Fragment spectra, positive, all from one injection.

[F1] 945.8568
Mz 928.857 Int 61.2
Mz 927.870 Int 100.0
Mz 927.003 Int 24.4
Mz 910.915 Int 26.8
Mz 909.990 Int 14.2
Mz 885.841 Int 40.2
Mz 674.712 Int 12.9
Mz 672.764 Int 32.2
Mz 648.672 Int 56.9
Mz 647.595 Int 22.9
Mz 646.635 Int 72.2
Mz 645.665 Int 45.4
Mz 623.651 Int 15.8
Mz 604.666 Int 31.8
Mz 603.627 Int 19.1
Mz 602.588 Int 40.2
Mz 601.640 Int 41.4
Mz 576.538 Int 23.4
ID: Best ion formula, uncertain: C59H113N2O6+. Another ion of the same compound would help confirm this. RT = 1713 s

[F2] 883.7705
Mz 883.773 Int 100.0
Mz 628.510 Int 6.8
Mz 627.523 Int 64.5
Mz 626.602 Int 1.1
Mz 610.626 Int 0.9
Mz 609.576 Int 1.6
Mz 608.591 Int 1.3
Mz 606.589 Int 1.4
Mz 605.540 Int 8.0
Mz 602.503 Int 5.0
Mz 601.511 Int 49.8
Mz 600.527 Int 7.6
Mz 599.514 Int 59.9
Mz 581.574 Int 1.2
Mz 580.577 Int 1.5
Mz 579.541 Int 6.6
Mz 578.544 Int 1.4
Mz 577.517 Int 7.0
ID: Best ion formula, uncertain: C55H104NaO6+. The call may need more than this one scan. Some main peaks are unassigned, so the spectrum may be mixed. RT = 1717 s

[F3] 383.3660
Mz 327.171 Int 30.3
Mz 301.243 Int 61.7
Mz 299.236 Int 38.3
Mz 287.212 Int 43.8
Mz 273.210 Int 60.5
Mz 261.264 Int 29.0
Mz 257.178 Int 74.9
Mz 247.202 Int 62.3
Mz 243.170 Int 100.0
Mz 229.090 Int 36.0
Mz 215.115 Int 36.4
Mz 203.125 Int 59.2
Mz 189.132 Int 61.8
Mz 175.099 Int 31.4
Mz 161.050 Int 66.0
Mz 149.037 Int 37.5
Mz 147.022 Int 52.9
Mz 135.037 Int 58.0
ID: The ion is C28H47+. This scan alone may not settle the call. Some main peaks are unassigned, so the spectrum may be mixed. RT = 1717 s

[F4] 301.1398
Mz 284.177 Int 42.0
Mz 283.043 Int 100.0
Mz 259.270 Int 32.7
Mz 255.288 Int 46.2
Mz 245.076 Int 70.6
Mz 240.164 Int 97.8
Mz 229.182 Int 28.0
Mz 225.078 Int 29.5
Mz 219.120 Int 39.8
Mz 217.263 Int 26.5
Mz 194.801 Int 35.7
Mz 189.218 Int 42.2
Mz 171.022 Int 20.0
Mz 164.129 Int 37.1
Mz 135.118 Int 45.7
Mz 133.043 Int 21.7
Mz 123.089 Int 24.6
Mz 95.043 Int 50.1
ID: Best ion formula, uncertain: C16H22NaO4+. This scan alone may not settle the call. RT = 1718 s

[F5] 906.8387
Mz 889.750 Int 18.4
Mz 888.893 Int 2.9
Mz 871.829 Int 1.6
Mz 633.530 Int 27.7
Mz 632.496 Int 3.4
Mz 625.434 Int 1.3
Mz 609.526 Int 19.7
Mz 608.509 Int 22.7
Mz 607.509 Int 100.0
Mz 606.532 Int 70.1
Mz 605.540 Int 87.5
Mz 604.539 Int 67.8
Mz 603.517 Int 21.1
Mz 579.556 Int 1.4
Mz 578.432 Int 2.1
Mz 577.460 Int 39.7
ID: Best ion formula, uncertain: C57H110NO6+. The selected precursor is its M+2 isotope peak. RT = 1719 s

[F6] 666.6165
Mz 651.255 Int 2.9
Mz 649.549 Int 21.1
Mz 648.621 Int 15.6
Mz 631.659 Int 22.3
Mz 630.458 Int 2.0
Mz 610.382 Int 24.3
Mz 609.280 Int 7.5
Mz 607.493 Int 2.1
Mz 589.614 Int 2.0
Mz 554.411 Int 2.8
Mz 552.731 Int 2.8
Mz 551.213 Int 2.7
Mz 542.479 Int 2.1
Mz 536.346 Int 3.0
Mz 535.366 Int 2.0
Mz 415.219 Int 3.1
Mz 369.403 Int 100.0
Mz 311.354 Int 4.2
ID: Best ion formula, uncertain: C45H80NO2+. This scan alone may not settle the call. Some main peaks are unassigned, so the spectrum may be mixed. RT = 1724 s

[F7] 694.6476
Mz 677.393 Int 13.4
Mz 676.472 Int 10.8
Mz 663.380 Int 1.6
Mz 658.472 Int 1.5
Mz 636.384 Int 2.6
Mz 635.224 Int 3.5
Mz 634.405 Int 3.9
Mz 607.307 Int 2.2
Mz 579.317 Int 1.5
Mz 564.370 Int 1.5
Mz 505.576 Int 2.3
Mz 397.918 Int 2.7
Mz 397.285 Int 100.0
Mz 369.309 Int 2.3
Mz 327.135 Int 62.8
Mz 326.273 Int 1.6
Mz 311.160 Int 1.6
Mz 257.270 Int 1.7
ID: Best ion formula, uncertain: C47H84NO2+. This scan alone may not settle the call. Some main peaks are unassigned, so the spectrum may be mixed. RT = 1728 s

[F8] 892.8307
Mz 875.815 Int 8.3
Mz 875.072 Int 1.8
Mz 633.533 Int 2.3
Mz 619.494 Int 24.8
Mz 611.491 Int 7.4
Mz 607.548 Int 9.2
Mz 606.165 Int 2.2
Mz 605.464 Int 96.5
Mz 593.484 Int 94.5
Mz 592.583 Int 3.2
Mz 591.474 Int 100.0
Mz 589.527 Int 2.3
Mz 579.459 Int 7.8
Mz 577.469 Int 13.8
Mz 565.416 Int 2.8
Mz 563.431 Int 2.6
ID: Best ion formula, uncertain: C56H110NO6+. This scan alone may not settle the call. Some main peaks are unassigned, so the spectrum may be mixed. RT = 1732 s

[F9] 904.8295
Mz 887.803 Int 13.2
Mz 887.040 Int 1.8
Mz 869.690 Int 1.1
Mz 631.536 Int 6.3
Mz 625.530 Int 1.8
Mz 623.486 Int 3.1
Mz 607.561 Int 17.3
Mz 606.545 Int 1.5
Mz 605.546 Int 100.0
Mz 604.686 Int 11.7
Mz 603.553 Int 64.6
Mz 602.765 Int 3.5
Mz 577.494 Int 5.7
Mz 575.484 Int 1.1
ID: The ion is C57H110NO6+. This scan alone may not settle the call. RT = 1733 s

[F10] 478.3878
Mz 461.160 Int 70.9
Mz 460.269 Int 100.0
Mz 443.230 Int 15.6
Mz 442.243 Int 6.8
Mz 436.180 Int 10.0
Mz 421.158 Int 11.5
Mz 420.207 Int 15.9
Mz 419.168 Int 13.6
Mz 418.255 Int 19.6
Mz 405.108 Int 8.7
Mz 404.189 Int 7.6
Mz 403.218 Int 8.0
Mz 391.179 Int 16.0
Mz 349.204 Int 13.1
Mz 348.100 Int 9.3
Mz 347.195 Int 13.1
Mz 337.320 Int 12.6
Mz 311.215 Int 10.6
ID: Best ion formula, uncertain: C29H52NO4+. This scan alone may not settle the call. Some main peaks are unassigned, so the spectrum may be mixed. RT = 1733 s

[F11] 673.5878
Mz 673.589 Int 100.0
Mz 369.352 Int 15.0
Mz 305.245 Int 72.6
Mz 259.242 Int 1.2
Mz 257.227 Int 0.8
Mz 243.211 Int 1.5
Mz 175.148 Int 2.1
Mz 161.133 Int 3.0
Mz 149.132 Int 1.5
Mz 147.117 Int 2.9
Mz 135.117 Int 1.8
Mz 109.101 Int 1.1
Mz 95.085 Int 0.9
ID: Ion C45H78NaO2+, likely [M+Na]+ of C45H78O2; structure open. Confidence 0.81. RT = 1735 s.
Peak formulas, by exact mass: 161.133 = C12H17+; 305.245 = C18H34NaO2+; 369.352 = C27H45+; 673.589 = C45H78NaO2+ (precursor)

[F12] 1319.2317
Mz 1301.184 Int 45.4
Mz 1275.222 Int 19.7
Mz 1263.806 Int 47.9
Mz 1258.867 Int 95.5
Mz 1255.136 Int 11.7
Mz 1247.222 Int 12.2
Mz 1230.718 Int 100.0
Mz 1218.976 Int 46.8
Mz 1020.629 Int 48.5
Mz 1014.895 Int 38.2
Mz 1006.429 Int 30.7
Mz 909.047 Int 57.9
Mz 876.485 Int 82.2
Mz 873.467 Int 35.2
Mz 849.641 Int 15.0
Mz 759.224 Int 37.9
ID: Best ion formula, uncertain: C90H160NO4+. Another ion of the same compound would help confirm this. Some main peaks are unassigned, so the spectrum may be mixed. RT = 1737 s

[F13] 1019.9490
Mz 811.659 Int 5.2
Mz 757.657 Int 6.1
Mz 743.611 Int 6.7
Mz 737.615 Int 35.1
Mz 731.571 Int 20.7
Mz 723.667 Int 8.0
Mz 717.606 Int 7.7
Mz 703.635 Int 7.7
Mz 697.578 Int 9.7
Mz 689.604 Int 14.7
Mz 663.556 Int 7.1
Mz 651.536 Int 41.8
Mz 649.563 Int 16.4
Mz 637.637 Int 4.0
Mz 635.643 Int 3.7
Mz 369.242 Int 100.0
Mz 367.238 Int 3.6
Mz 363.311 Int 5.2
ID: Best ion formula, uncertain: C72H123O2+. This scan alone may not settle the call. Some main peaks are unassigned, so the spectrum may be mixed. RT = 1738 s

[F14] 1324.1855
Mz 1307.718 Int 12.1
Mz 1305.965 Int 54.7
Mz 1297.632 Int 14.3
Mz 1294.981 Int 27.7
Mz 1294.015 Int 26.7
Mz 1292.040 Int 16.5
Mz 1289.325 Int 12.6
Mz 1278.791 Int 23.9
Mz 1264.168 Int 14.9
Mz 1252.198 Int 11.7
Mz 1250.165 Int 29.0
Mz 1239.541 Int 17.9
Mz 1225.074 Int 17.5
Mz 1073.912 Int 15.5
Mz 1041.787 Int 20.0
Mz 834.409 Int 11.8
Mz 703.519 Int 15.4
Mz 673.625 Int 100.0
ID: Best ion formula, uncertain: C90H156NaO4+. Another ion of the same compound would help confirm this. RT = 1740 s

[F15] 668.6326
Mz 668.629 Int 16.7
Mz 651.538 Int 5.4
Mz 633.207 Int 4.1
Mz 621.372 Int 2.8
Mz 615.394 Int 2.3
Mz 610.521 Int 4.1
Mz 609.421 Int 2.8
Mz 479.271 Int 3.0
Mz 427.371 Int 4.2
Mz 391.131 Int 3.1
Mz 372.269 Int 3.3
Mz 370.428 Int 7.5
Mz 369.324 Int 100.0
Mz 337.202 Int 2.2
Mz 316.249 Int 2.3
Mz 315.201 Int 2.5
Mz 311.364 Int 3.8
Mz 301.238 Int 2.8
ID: The ion is C45H82NO2+. This scan alone may not settle the call. Some main peaks are unassigned, so the spectrum may be mixed. RT = 1744 s

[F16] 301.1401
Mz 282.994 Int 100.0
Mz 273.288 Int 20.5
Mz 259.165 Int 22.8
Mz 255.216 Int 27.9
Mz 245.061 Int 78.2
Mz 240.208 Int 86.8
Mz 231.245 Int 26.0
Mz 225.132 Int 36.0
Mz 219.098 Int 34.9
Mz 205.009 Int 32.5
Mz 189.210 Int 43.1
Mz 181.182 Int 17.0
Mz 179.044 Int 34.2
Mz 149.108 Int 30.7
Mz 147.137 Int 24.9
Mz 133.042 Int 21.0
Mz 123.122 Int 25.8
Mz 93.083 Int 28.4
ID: Best ion formula, uncertain: C16H22NaO4+. This scan alone may not settle the call. RT = 1748 s

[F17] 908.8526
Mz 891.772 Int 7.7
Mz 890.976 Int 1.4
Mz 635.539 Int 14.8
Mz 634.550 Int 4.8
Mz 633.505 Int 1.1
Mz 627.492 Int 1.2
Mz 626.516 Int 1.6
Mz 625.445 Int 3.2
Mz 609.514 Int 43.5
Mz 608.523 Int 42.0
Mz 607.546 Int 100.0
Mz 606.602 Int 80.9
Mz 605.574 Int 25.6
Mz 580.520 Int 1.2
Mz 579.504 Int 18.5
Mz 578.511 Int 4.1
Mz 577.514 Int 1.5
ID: Best ion formula, uncertain: C57H112NO6+. The selected precursor is its M+2 isotope peak. RT = 1750 s

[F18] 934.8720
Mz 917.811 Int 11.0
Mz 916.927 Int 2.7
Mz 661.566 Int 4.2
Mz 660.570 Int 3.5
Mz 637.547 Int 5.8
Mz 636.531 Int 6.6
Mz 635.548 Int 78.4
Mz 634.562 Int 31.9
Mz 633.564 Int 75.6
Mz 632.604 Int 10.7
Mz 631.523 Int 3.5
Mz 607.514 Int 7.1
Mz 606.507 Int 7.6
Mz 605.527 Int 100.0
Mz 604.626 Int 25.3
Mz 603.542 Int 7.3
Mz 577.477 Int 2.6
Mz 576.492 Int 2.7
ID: Best ion formula, uncertain: C59H114NO6+. The selected precursor is its M+2 isotope peak. RT = 1751 s

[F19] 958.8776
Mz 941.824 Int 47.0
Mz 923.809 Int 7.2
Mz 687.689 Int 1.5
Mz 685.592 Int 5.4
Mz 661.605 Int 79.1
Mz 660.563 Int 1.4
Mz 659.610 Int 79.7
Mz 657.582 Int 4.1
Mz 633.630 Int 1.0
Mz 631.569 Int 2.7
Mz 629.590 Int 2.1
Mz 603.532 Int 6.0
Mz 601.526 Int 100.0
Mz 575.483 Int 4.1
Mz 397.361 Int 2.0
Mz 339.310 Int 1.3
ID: The ion is C61H116NO6+. This scan alone may not settle the call. RT = 1753 s

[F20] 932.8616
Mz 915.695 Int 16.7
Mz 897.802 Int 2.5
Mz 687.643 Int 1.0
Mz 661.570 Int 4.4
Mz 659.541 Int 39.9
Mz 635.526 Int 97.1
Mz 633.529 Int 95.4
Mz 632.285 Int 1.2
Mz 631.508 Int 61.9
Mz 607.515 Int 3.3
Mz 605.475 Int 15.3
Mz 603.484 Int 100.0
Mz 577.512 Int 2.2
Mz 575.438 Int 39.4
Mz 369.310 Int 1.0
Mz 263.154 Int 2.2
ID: Best ion formula, uncertain: C59H114NO6+. Some main peaks are unassigned, so the spectrum may be mixed. RT = 1756 s

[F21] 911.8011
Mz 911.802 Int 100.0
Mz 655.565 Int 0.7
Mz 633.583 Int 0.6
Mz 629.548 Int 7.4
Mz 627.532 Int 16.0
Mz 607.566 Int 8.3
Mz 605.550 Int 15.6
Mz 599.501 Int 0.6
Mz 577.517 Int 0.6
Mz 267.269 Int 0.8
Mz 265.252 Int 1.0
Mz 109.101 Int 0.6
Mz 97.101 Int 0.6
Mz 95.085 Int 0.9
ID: Ion C57H108NaO6+, likely [M+Na]+ of C57H108O6; structure open. Confidence 0.85. RT = 1756 s.
Peak formulas, by exact mass: 95.085 = C7H11+; 265.252 = C18H33O+; 267.269 = C18H35O+; 605.550 = C39H73O4+; 627.532 = C39H72NaO4+; 633.583 = C41H77O4+; 655.565 = C41H76NaO4+; 911.802 = C57H108NaO6+ (precursor)

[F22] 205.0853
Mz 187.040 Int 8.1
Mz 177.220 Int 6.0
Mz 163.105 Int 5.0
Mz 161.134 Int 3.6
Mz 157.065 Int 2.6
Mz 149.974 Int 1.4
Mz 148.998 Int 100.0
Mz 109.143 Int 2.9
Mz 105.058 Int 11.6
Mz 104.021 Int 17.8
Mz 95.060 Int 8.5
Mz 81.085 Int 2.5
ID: Best ion formula, uncertain: C12H13O3+. This scan alone may not settle the call. Some main peaks are unassigned, so the spectrum may be mixed. RT = 1762 s

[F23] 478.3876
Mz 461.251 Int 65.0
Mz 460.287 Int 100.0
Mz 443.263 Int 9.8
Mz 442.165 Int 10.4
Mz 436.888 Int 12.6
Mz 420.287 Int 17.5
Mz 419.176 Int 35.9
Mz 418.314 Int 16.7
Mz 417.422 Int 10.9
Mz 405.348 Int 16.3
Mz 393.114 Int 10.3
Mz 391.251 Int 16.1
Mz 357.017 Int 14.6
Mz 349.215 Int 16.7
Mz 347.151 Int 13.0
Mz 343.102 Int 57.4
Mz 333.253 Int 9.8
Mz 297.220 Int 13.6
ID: Best ion formula, uncertain: C29H52NO4+. Some main peaks are unassigned, so the spectrum may be mixed. RT = 1763 s

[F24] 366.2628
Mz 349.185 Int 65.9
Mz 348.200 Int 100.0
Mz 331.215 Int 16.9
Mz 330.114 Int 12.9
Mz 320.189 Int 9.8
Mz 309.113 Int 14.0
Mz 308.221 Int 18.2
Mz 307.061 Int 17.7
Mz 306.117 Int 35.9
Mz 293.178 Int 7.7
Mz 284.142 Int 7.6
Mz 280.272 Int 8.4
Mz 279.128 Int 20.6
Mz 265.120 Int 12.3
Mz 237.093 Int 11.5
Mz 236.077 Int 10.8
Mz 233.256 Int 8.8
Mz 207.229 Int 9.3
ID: Best ion formula, uncertain: C21H36NO4+. Some main peaks are unassigned, so the spectrum may be mixed. RT = 1769 s

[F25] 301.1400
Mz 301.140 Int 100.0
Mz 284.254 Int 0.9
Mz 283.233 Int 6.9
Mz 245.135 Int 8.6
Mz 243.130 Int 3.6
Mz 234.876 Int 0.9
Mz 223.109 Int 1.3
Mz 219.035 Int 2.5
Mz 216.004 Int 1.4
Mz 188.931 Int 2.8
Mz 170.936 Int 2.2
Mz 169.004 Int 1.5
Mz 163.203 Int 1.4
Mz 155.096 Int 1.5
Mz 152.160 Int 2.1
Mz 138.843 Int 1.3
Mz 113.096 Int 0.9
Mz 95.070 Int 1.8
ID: Best ion formula, uncertain: C16H22NaO4+. This scan alone may not settle the call. RT = 1770 s

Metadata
Organism or sample type: Homo sapiens
MS platform: LTQ Velos ETD
Method: LC-MS/MS lipidomics positive mode
Clinical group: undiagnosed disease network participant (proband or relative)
Material: blood plasma
Project: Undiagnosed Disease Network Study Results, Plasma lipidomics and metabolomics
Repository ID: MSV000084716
